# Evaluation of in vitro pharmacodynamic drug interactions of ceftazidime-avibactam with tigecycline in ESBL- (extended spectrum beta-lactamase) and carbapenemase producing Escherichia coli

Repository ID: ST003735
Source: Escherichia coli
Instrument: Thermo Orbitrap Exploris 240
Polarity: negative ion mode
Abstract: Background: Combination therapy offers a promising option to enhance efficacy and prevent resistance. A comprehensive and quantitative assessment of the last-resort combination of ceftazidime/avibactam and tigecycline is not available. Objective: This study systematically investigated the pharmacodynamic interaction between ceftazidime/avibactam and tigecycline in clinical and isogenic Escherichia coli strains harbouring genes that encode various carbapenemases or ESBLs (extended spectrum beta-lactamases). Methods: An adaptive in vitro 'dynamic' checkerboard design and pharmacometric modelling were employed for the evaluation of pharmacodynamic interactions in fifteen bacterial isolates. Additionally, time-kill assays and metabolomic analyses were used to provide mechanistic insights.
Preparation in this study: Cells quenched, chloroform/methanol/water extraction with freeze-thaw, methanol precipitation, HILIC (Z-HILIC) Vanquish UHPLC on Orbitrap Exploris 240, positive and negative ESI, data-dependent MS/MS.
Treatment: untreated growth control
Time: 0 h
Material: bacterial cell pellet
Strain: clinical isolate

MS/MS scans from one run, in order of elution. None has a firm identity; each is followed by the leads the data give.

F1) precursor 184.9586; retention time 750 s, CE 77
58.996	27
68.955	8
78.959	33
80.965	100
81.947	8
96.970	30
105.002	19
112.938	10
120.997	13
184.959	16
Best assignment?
[M-H]- of C3H6O5S2; best candidate, uncertain: 2-sulfosulfanylpropanoic acid, CC(SS(=O)(=O)O)C(=O)O. Class: Carboxylic acids and derivatives.
Peaks:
- 58.996 C2H3S-
- 80.965 HO3S-
- 105.002 C3H5O2S- (SO3 lost)
- 112.938 HO3S2- (C3H4O2 lost)
- 120.997 C3H5O3S- (O2S lost)
- 184.959 precursor
Ranked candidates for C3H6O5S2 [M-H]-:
- 2-sulfosulfanylpropanoic acid, CC(SS(=O)(=O)O)C(=O)O, p=55%
- something else, p=45%

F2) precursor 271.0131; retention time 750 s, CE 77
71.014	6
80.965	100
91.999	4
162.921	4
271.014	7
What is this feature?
Best ion formula, uncertain: C7H11O9S-.
Peaks:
- 71.014 C3H3O2-
- 80.965 HO3S-
- 271.014 precursor
Ranked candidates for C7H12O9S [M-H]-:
- 4-hydroxy-3-methoxy-5-sulfooxyoxane-2-carboxylic acid, COC1C(C(=O)O)OCC(OS(=O)(=O)O)C1O, p=14%
- 4-(2,3-dihydroxypropoxy)-4-oxo-3-sulfobutanoic acid, O=C(O)CC(C(=O)OCC(O)CO)S(=O)(=O)O, p=4%
- something else, p=82%

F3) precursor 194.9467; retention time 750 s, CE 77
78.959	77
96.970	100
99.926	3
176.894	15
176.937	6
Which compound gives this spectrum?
Likely inorganic or metal-containing ion.

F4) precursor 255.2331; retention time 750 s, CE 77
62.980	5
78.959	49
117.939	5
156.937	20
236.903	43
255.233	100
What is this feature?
Best ion formula, uncertain: C16H31O2-. Much of the strong signal is not assigned to this ion.

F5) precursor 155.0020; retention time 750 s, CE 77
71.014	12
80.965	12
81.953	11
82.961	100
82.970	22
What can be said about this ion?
Likely inorganic or metal-containing ion.

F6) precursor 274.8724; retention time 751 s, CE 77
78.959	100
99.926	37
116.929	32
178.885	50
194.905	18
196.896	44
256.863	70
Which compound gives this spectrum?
Likely inorganic or metal-containing ion.

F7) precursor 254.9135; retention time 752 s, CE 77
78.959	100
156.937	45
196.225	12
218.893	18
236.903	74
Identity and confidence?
Likely inorganic or metal-containing ion. The spectrum may be mixed.

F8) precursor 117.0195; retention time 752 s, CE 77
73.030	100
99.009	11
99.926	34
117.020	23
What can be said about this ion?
[M-H]- of C4H6O4; best candidate, uncertain: Succinic acid, O=C(O)CCC(=O)O.
Peaks:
- 73.030 C3H5O2- (CO2 lost)
- 99.009 C4H3O3- (H2O lost)
- 117.020 precursor
Ranked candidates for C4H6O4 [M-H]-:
- Succinic acid, O=C(O)CCC(=O)O, p=60%
- something else, p=40%

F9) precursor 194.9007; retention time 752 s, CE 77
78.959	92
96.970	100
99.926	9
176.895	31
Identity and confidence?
Likely inorganic or metal-containing ion. The spectrum may be mixed.

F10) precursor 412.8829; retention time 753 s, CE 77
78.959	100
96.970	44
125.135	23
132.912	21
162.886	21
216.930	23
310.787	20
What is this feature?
Likely inorganic or metal-containing ion.

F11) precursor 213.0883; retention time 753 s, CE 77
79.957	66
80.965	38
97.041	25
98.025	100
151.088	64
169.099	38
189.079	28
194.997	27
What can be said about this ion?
Best ion formula, uncertain: C9H13N2O4-. This ion alone may not settle the call.
Peaks:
- 97.041 C4H5N2O-
- 98.025 C4H4NO2-
- 151.088 C8H11N2O- (CH2O3 lost)
- 169.099 C8H13N2O2- (CO2 lost)

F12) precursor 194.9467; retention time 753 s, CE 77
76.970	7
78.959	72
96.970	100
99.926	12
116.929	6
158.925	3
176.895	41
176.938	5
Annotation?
Likely inorganic or metal-containing ion.

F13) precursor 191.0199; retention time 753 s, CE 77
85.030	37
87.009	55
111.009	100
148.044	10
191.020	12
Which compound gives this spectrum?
[M-H]- of C6H8O7; probably Citric acid, O=C(O)CC(O)(CC(=O)O)C(=O)O or a near isomer. Class: Carboxylic acids and derivatives.
Peaks:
- 85.030 C4H5O2-
- 87.009 C3H3O3-
- 111.009 C5H3O3- (CH4O4 lost)
- 191.020 precursor
Ranked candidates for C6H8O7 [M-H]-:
- Citric acid, O=C(O)CC(O)(CC(=O)O)C(=O)O, p=44%
- something else, p=56%

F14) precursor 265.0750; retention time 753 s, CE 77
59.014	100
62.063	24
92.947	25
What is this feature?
Best ion formula, uncertain: C10H17O6S-.
Peaks:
- 59.014 C2H3O2-

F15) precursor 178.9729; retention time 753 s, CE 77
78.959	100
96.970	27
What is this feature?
Best ion formula, uncertain: C2H5NaO6P-. This ion alone may not settle the call. The spectrum may be mixed.
Peaks:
- 78.959 O3P-
- 96.970 H2O4P- (C2H3NaO2 lost)

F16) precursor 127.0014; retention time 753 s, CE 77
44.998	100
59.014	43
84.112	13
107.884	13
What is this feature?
Reads as salt cluster ion (C3H4O4Na-). This scan alone may not settle the call.

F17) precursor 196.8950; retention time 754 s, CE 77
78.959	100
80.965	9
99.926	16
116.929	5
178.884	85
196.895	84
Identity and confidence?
Likely inorganic or metal-containing ion.

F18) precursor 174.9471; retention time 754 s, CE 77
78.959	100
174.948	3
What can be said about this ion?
Best ion formula, uncertain: CH4O6PS-. This scan alone may not settle the call.
Peaks:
- 78.959 O3P- (CH4O3S lost)
- 174.948 precursor

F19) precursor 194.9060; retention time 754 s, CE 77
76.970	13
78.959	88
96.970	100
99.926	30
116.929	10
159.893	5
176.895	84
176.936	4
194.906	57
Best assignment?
Likely inorganic or metal-containing ion. The spectrum may be mixed.

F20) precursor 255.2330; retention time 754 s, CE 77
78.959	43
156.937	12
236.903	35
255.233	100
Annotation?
Best ion formula, uncertain: C16H31O2-.

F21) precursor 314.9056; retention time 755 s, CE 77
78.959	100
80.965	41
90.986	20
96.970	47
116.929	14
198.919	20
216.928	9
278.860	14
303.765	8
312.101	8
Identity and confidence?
Likely inorganic or metal-containing ion.

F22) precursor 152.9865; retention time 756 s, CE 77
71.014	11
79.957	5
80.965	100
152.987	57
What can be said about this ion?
[M-H]- of C3H6O5S; best candidate, uncertain: 3-Sulfopropanoic acid, O=C(O)CCS(=O)(=O)O. Class: Organic sulfonic acids and derivatives.
Peaks:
- 71.014 C3H3O2- (H2O3S lost)
- 80.965 HO3S- (C3H4O2 lost)
- 152.987 precursor
Ranked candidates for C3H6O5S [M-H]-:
- 3-Sulfopropanoic acid, O=C(O)CCS(=O)(=O)O, p=58%
- 3-hydroxy-2-oxopropane-1-sulfonic acid, O=C(CO)CS(=O)(=O)O, p=5%
- something else, p=37%

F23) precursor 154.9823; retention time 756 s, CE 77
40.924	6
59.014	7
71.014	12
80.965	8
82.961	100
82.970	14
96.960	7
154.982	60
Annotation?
Likely inorganic or metal-containing ion. The spectrum may be mixed.

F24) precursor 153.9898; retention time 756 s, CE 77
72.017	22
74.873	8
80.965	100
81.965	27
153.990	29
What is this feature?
Ion formula C3H5O5S-; adduct and structure open. What was isolated is the M+1 isotope of that ion.

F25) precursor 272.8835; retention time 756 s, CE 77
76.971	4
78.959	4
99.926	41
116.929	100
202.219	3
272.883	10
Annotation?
Likely inorganic or metal-containing ion. This scan alone may not settle the call.

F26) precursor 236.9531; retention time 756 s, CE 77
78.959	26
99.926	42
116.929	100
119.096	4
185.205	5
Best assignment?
Likely inorganic or metal-containing ion.

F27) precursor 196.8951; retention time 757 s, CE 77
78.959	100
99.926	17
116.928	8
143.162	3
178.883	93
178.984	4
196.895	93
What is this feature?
Likely inorganic or metal-containing ion.

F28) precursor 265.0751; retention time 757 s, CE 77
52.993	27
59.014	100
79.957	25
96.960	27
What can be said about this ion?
Best ion formula, uncertain: C10H17O6S-. This scan alone may not settle the call.
Peaks:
- 59.014 C2H3O2-
- 96.960 HO4S-

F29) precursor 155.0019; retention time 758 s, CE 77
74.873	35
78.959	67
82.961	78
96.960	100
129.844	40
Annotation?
Best ion formula, uncertain: C3H7O5S-. Much of the strong signal is not assigned to this ion.

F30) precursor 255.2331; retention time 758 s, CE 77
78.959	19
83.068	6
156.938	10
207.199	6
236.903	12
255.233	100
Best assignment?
Ion formula C16H31O2-; adduct and structure open.
